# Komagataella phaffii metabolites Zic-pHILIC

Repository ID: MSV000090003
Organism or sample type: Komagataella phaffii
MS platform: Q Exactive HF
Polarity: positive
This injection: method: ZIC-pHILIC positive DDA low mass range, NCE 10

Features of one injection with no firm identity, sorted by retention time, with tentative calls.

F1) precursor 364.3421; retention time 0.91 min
strong (>30%): 151.097 [C6H15O4+] 347.316 [C20H43O4+]
medium (5-30%): 89.060 133.086 195.123
weak (<5%): 57.070 71.086 85.101 90.063 107.070 134.089 177.112 196.126 211.771 258.251 285.279 303.120 319.285 347.280
Assignment: [M+NH4]+ of C20H42O4; a weak lead is 2-[2-(2-tetradecoxyethoxy)ethoxy]ethanol, CCCCCCCCCCCCCCOCCOCCOCCO or something close to it. (p = 0.69).
Candidates for C20H42O4 [M+NH4]+, with the chance of each: 2-[2-(2-tetradecoxyethoxy)ethoxy]ethanol, CCCCCCCCCCCCCCOCCOCCOCCO (69%) | something else (31%)

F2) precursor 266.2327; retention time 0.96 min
strong (>30%): 59.049 [C3H7O+] 115.112 [C7H15O+] 173.154 [C10H21O2+] 249.206 [C13H29O4+]
medium (5-30%): 117.091 [C6H13O2+]
weak (<5%): 57.070 66.880 72.079 74.059 76.952 98.915 99.081 101.096 [C6H13O+] 126.912 128.102 135.929 155.813 172.788 189.980
Assignment: [M+NH4]+ of C13H28O4; a weak lead is Tri(propylene glycol) butyl ether, CCCCOCC(C)OCC(C)OCC(C)O or something close to it. (p = 0.55).
Candidates for C13H28O4 [M+NH4]+, with the chance of each: Tri(propylene glycol) butyl ether, CCCCOCC(C)OCC(C)OCC(C)O (37%) | 3-[3-(3-butoxypropoxy)propoxy]propan-1-ol, CCCCOCCCOCCCOCCCO (14%) | something else (49%)

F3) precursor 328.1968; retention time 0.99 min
strong (>30%): 283.175 [C12H27O7+] 311.170 [C13H27O8+]
medium (5-30%): 73.028 [C3H5O2+] 89.060 [C4H9O2+] 133.086 [C6H13O3+] 177.112 [C8H17O4+] 205.107 311.134 328.197 [precursor]
weak (<5%): 117.018 117.055 161.081 195.123 205.071 210.774 221.139 239.149 249.097 293.123 293.160 [C13H25O7+] 303.125 311.206
Assignment: Tentatively O=COCCOCCOCCOCCOCCOCCO (C13H26O8, [M+NH4]+). (p = 0.68).
Candidates for C13H26O8 [M+NH4]+, with the chance of each: O=COCCOCCOCCOCCOCCOCCO (68%) | something else (32%)

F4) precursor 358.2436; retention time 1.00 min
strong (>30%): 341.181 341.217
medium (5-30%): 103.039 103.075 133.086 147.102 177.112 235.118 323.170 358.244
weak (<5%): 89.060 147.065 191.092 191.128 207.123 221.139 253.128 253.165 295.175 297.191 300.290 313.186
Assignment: Ion formula probably C15H36NO8+. The call may need more than this one scan.

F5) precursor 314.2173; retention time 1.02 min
strong (>30%): 297.191 [C13H29O7+]
medium (5-30%): 89.060 [C4H9O2+] 103.075 [C5H11O2+] 133.086 [C6H13O3+] 147.102 [C7H15O3+] 177.112 314.217 [precursor]
weak (<5%): 59.049 191.128 209.138 221.139 253.165 297.155 303.123
Assignment: Tentatively hexaethylene glycol monomethyl ether, COCCOCCOCCOCCOCCOCCO (C13H28O7, [M+NH4]+). (p = 0.63).
Candidates for C13H28O7 [M+NH4]+, with the chance of each: hexaethylene glycol monomethyl ether, COCCOCCOCCOCCOCCOCCO (63%) | something else (37%)

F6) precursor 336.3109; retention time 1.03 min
strong (>30%): 151.097 [C6H15O4+] 319.284 [C18H39O4+]
medium (5-30%): 89.060 133.086
weak (<5%): 57.070 71.086 85.101 239.149 257.248 336.311 [precursor]
Assignment: [M+NH4]+ of C18H38O4; a weak lead is Triethylene Glycol Monododecyl Ether, CCCCCCCCCCCCOCCOCCOCCO or something close to it. (p = 0.66).
Candidates for C18H38O4 [M+NH4]+, with the chance of each: Triethylene Glycol Monododecyl Ether, CCCCCCCCCCCCOCCOCCOCCO (66%) | 2-[2-[2-(10-methylundecoxy)ethoxy]ethoxy]ethanol, CC(C)CCCCCCCCCOCCOCCOCCO (7%) | 2-[2-[2-(3-methylundecoxy)ethoxy]ethoxy]ethanol, CCCCCCCCC(C)CCOCCOCCOCCO (4%) | 2-[2-[2-(9-methylundecoxy)ethoxy]ethoxy]ethanol, CCC(C)CCCCCCCCOCCOCCOCCO (4%) | something else (19%)

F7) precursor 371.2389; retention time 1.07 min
strong (>30%): 89.060 [C4H9O2+] 133.086 [C6H13O3+] 177.112 [C8H17O4+]
medium (5-30%): 221.138 [C10H21O5+] 268.264 283.175 327.201 354.176 354.212
weak (<5%): 87.044 130.086 131.070 175.097 195.123 227.128 228.131 239.149 265.165 [C12H25O6+] 303.125 309.191 336.165 353.217
Assignment: Ion formula probably C18H36NaO6+. (p = 0.51).
Candidates for C18H36O6 [M+Na]+, with the chance of each: Lauryl glucoside, CCCCCCCCCCCCOC1OC(CO)C(O)C(O)C1O (17%) | something else (83%)

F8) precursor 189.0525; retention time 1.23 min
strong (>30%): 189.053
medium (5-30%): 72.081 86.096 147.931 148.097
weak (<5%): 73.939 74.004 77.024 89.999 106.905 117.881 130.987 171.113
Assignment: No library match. Formula: undetermined. Low-mass fragments fit 72.081 C4H10N+.

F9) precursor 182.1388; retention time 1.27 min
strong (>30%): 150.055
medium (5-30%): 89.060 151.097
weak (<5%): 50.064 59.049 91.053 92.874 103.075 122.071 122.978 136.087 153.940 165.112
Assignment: Ion formula probably C7H20NO4+. The call may need more than this one scan. Much of the strong signal is not assigned to this ion.

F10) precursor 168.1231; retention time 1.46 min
strong (>30%): 89.060 [C4H9O2+ (*CCOCCO)] 151.097 [C6H15O4+]
medium (5-30%): 133.086 [C6H13O3+] 140.101 150.055
weak (<5%): 72.931 81.909 83.990 84.091 89.126 107.070 [C4H11O3+ (*OCCOCCO)] 123.075 130.086 140.095 150.074
Assignment: [M+NH4]+ of C6H14O4, probably Triethylene glycol, OCCOCCOCCO. (p = 0.80).
Candidates for C6H14O4 [M+NH4]+, with the chance of each: Triethylene glycol, OCCOCCOCCO (80%) | something else (20%)

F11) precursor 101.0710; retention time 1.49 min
strong (>30%): 59.061 [C2H7N2+]
medium (5-30%): 60.045 [C2H6NO+] 68.952 101.071 [precursor]
weak (<5%): 51.066
Assignment: Likely formula C4H8N2O ([M+H]+, ion C4H9N2O+). (p = 0.80)

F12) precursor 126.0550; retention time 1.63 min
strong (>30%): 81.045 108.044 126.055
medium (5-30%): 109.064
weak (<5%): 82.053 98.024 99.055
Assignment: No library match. Formula: undetermined. Mass differences fit H2O to 108.044. Low-mass fragments fit 108.044 C6H6NO+, 81.045 C4H5N2+.

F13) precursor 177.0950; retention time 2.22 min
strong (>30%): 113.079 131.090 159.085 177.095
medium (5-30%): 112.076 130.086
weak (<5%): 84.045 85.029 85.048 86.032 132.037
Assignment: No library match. Formula: undetermined. Mass differences fit H2O to 159.085, CH2O2 to 131.090, CH2O2 + H2O to 113.079.

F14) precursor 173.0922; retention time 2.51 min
strong (>30%): 86.096 [C5H12N+] 173.092 [precursor]
medium (5-30%): 95.060 [C5H7N2+] 132.102 137.071 [C7H9N2O+] 155.082 [C7H11N2O2+]
weak (<5%): 70.065 [C4H8N+] 81.045 [C4H5N2+] 109.076 [C6H9N2+] 111.055 116.071 125.071 [C6H9N2O+]
Assignment: Tentatively 4-(1H-imidazol-5-yl)butane-1,2,3-triol, OCC(O)C(O)Cc1cnc[nH]1 (C7H12N2O3, [M+H]+). (p = 0.57).
Candidates for C7H12N2O3 [M+H]+, with the chance of each: 4-(1H-imidazol-5-yl)butane-1,2,3-triol, OCC(O)C(O)Cc1cnc[nH]1 (57%) | something else (43%)

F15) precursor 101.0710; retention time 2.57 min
strong (>30%): 59.061 [C2H7N2+]
medium (5-30%): 60.045 [C2H6NO+] 91.864 101.071 [precursor]
weak (<5%): 50.071
Assignment: Likely formula C4H8N2O ([M+H]+, ion C4H9N2O+). (p = 0.80)
